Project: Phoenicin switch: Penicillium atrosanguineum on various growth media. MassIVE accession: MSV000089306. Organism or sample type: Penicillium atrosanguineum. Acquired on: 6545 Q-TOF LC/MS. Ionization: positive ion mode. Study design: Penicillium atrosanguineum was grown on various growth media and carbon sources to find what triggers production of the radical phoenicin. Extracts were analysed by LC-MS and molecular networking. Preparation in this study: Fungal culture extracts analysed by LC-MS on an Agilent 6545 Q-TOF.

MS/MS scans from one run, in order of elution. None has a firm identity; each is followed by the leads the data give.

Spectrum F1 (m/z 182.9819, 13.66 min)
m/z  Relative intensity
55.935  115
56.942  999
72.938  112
Reads as inorganic or metal-containing ion. Estimated probability 0.80.

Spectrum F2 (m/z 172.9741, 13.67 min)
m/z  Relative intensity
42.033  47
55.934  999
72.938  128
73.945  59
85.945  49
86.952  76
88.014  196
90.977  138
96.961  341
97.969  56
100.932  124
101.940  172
Reads as inorganic or metal-containing ion. Estimated probability 0.80.

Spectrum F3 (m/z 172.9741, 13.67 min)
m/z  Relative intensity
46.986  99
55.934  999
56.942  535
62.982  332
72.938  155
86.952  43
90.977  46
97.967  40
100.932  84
Reads as inorganic or metal-containing ion. Estimated probability 0.80.
